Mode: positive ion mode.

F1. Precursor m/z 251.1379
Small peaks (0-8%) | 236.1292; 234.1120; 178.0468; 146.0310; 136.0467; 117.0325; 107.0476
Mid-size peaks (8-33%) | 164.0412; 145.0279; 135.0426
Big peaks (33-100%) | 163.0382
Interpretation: Peaks explained: 163.0382 C9H7O3+, 135.0426 C8H7O2+, 117.0325 C8H5O+. Likely Caffeoyl putrescin, NCCCCNC(=O)C=Cc1ccc(O)c(O)c1 (C13H18N2O3, [M+H]+). Likely class: Cinnamic acids and derivatives. Eluted at 34 s.
Chance of each structure for C13H18N2O3 [M+H]+: 0.88 Caffeoyl putrescin, NCCCCNC(=O)C=Cc1ccc(O)c(O)c1; 0.12 other

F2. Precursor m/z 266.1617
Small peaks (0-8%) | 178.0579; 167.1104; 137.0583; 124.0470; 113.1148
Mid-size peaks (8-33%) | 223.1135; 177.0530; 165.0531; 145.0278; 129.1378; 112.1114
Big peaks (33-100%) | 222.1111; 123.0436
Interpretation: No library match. Candidate ion formulas, none certain: C12H20N5O2+ (score 0.20, explains 72%). By mass alone: 129.1378 C7H17N2+, 112.1114 C7H14N+. Eluted at 116 s.

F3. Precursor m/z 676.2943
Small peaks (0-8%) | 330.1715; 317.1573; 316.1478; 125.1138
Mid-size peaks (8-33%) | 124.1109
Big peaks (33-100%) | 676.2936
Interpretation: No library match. Candidate ion formulas, none certain: C34H46NO13+ (score 0.11, explains 82%). Eluted at 153 s.

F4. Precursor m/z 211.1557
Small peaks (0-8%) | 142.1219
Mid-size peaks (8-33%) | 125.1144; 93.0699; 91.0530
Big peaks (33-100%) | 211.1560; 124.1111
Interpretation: Fragments: 124.1111 C8H14N+, 91.0530 C7H7+. Best ion formula, uncertain: C10H19N4O+. Eluted at 156 s.

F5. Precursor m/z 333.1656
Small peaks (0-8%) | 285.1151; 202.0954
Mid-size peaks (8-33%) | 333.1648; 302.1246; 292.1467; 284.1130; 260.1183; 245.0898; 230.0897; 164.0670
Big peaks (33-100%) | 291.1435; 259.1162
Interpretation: Peaks explained: 291.1435 C14H19N4O3+, 259.1162 C13H15N4O2+. C15H21N6O3+; most likely C15H20N6O3 as [M+H]+. No structure assigned. Eluted at 162 s.

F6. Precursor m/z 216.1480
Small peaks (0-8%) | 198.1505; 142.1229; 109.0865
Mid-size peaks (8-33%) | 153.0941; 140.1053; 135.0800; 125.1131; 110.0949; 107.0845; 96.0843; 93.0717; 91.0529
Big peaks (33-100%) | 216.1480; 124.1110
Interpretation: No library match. No confident formula. By mass alone: 142.1229 C8H16NO+, 124.1110 C8H14N+, 107.0845 C8H11+. Eluted at 170 s.

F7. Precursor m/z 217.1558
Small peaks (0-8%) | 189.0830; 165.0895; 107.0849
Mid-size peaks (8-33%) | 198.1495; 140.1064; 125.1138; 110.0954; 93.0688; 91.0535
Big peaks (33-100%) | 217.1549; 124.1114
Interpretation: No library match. Candidate ion formulas, none certain: C10H21N2O3+ (score 0.11, explains 72%). By mass alone: 124.1114 C8H14N+. Eluted at 171 s.

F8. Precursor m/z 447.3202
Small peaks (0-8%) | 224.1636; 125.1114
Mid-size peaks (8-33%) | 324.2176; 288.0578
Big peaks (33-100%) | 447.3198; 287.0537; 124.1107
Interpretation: Ion formula C26H43N2O4+; adduct and structure open. Another ion of the same compound would help confirm this. Eluted at 173 s.

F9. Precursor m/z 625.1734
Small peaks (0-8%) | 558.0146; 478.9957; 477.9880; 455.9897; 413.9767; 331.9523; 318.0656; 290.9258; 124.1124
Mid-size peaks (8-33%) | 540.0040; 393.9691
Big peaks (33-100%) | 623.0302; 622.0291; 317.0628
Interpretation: Ion formula C28H33O16+; adduct and structure open. Much of the strong signal is not assigned to this ion. Eluted at 182 s.

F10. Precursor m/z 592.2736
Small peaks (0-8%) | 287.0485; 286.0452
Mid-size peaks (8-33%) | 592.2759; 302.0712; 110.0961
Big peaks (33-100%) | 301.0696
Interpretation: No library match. Candidate ion formulas, none certain: C30H42NO11+ (score 0.21, explains 100%). By mass alone: 110.0961 C7H12N+. Eluted at 190 s.

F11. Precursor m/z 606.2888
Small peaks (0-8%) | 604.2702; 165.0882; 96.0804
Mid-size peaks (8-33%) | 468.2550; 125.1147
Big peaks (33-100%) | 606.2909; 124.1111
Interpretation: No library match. Candidate ion formulas, none certain: C29H45NNaO11+ (score 0.19, explains 88%). By mass alone: 124.1111 C8H14N+, 96.0804 C6H10N+. Eluted at 191 s.

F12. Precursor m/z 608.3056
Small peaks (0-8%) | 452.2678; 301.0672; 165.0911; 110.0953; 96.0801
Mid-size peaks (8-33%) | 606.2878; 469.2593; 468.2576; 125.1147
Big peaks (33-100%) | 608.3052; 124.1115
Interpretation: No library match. Candidate ion formulas, none certain: C31H46NO11+ (score 0.34, explains 84%). By mass alone: 124.1115 C8H14N+, 96.0801 C6H10N+. Eluted at 193 s.

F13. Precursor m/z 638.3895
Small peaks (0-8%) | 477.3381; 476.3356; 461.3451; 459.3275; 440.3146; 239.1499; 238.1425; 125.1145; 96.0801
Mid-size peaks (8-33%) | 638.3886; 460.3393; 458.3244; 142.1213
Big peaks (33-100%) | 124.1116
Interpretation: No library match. Candidate ion formulas, none certain: C34H56NO10+ (score 0.13, explains 92%). Mass differences fit C6H12O6 to 458.3244. By mass alone: 124.1116 C8H14N+, 96.0801 C6H10N+. Eluted at 194 s.

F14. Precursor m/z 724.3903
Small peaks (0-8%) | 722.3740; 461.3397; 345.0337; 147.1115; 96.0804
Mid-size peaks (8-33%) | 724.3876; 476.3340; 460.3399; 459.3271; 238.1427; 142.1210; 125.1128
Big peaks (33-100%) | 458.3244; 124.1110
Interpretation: Peaks explained: 458.3244 C28H44NO4+, 124.1110 C8H14N+. Best ion formula, uncertain: C37H58NO13+. Eluted at 199 s.

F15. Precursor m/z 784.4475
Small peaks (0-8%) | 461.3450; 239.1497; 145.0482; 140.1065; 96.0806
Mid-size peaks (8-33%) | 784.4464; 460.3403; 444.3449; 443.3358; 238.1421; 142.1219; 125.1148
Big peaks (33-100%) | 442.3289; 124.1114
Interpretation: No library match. No confident formula. Mass differences fit C12H20O10 to 460.3403. By mass alone: 124.1114 C8H14N+, 96.0806 C6H10N+. Eluted at 213 s.

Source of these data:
Species: Capsicum annuum
Acquired on: maXis
Run details: material: stem; method: maXis QTOF, C18, positive mode
Project: 3D Nightshade MaXis
Tags: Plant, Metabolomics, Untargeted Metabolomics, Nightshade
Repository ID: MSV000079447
